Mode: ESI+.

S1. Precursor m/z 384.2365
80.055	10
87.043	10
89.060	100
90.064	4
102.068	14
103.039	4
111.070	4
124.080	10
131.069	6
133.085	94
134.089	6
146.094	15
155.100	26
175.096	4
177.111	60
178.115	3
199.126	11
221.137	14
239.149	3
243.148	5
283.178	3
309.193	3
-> Ion formula probably C20H34NO6+. A better scan would help confirm this. Estimated probability 0.75. Retention 191 s.
Assigned peaks: 221.137 = C10H21O5+; 133.085 = C6H13O3+; 131.069 = C6H11O3+; 103.039 = C4H7O3+; 89.060 = C4H9O2+; 87.043 = C4H7O2+

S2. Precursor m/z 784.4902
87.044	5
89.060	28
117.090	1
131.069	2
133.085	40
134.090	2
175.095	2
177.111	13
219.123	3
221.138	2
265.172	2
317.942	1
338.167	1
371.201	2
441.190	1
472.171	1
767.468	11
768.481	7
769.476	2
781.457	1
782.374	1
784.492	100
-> [M+NH4]+ of C34H70O18, probably HO-PEG17-OH, OCCOCCOCCOCCOCCOCCOCCOCCOCCOCCOCCOCCOCCOCCOCCOCCOCCO. Estimated probability 0.78. Retention 190 s.
Ranked candidates for C34H70O18 [M+NH4]+: HO-PEG17-OH, OCCOCCOCCOCCOCCOCCOCCOCCOCCOCCOCCOCCOCCOCCOCCOCCOCCO 0.78; not listed 0.22
Assigned peaks: 784.492 = precursor; 371.201 = C26H27O2+; 221.138 = C10H21O5+; 219.123 = C10H19O5+; 175.095 = C8H15O4+; 133.085 = C6H13O3+; 89.060 = C4H9O2+; 87.044 = C4H7O2+

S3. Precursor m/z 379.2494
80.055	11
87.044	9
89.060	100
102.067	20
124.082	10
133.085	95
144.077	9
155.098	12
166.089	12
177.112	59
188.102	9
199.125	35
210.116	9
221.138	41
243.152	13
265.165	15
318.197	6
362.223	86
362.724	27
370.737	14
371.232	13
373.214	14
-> Ion formula probably C22H35O5+. A better scan would help confirm this. Estimated probability 0.73. Retention 188 s.
Assigned peaks: 87.044 = C4H7O2+

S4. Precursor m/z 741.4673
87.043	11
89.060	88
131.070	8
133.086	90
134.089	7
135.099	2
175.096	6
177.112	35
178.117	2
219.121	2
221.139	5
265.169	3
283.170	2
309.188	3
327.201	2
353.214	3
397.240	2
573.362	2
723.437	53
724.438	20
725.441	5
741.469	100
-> Fragments with one fitting formula: 89.060 C4H9O2+, 87.043 C4H7O2+. Commonly read as 89.060 (polyethylene glycol unit), though other structures fit. Retention 188 s.

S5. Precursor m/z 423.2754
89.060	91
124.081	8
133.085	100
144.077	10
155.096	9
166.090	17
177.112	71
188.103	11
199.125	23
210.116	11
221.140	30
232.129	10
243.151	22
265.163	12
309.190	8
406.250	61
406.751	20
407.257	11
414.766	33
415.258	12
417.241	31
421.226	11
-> Losses from the precursor: NH3 to 406.250. Fragments with one fitting formula: 89.060 C4H9O2+. Commonly read as 89.060 (polyethylene glycol unit), though other structures fit. Retention 193 s.

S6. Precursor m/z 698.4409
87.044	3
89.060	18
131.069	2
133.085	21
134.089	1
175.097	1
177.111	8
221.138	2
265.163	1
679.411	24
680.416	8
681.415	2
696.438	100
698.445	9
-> Tentatively HO-PEG15-OH, OCCOCCOCCOCCOCCOCCOCCOCCOCCOCCOCCOCCOCCOCCOCCO (C30H62O16, [M+NH4]+). What was isolated is the M+2 isotope of that ion. Estimated probability 0.61. Retention 184 s.

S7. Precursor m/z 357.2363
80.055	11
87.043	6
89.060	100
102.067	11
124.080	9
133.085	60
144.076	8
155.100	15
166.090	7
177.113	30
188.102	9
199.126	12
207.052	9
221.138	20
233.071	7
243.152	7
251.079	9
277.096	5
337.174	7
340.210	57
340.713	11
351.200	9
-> Losses from the precursor: NH3 to 340.210. Formula candidates: C18H33N2O5+ (48% of fragment height). If right, neutral C18H32N2O5, [M+H]+. Under C18H33N2O5+: peaks explained: 340.210 C18H30NO5+, 87.043 C4H7O2+. Retention 184 s.

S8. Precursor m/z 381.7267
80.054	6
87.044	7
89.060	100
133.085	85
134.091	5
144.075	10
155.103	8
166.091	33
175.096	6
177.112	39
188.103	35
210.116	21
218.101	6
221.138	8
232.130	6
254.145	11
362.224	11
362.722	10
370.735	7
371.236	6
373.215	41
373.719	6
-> Fragments with one fitting formula: 89.060 C4H9O2+, 87.044 C4H7O2+. Commonly read as 89.060 (polyethylene glycol unit), though other structures fit. Retention 189 s.

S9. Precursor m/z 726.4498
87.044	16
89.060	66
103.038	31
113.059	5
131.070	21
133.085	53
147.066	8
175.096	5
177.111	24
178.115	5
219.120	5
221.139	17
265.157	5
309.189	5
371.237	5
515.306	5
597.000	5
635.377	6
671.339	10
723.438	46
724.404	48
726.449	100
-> Ion formula probably C31H68NO17+. Estimated probability 0.73. Retention 186 s.
Assigned peaks: 726.449 = precursor; 371.237 = C27H31O+; 309.189 = C14H29O7+; 265.157 = C19H21O+; 221.139 = C10H21O5+; 175.096 = C8H15O4+; 147.066 = C6H11O4+; 131.070 = C6H11O3+; 113.059 = C6H9O2+; 103.038 = C4H7O3+; 89.060 = C4H9O2+; 87.044 = C4H7O2+

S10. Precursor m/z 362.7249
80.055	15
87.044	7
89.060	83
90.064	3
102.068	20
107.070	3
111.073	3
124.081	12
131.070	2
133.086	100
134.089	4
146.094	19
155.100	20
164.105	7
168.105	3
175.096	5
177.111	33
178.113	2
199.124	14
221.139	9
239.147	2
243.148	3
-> Fragments with one fitting formula: 89.060 C4H9O2+, 87.044 C4H7O2+. Commonly read as 89.060 (polyethylene glycol unit), though other structures fit. Retention 188 s.

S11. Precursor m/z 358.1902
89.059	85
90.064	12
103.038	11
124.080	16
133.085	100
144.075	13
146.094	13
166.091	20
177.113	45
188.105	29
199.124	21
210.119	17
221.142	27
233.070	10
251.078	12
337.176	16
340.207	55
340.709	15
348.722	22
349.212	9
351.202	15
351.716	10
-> Fragments with one fitting formula: 103.038 C4H7O3+, 89.059 C4H9O2+. Commonly read as 89.059 (polyethylene glycol unit), though other structures fit. Retention 187 s.

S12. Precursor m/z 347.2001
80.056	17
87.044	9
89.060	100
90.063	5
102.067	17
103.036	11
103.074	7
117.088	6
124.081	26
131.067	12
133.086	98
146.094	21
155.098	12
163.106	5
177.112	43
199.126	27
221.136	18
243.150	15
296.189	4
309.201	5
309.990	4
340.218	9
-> Fragments with one fitting formula: 89.060 C4H9O2+, 87.044 C4H7O2+. Commonly read as 89.060 (polyethylene glycol unit), though other structures fit. Formula candidates: C16H31N2O4S+ (63% of fragment height). Retention 186 s.

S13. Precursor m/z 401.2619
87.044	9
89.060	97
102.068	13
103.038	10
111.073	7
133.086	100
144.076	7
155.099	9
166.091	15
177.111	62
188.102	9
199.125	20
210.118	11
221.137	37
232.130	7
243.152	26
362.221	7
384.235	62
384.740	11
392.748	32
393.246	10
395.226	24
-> Losses from the precursor: NH3 to 384.235. Fragments with one fitting formula: 103.038 C4H7O3+, 89.060 C4H9O2+, 87.044 C4H7O2+. Commonly read as 89.060 (polyethylene glycol unit), though other structures fit. Retention 192 s.

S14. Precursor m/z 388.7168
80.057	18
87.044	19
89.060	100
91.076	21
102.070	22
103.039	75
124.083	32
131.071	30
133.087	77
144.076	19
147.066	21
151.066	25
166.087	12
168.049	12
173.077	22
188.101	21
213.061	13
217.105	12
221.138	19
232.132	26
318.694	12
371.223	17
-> Fragments with one fitting formula: 144.076 C5H10N3O2+, 133.087 C6H13O3+, 131.071 C6H11O3+, 103.039 C4H7O3+, 91.076 C4H11O2+, 89.060 C4H9O2+, 87.044 C4H7O2+. Commonly read as 133.087 (polyethylene glycol unit), 89.060 (polyethylene glycol unit), though other structures fit. Retention 190 s.

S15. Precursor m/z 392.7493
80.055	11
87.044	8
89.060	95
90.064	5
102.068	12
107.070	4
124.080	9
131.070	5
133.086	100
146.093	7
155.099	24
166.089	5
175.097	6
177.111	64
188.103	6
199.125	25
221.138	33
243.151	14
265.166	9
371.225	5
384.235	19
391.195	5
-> Fragments with one fitting formula: 89.060 C4H9O2+, 87.044 C4H7O2+. Commonly read as 89.060 (polyethylene glycol unit), though other structures fit. Retention 190 s.

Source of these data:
Species: Homo sapiens
Acquired on: maXis
Study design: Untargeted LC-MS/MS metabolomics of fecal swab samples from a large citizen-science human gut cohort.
Clinical group: unhealthy (not otherwise specified)
Extract: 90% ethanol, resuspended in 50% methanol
Material: feces
Title: AmericanGut3K dataset
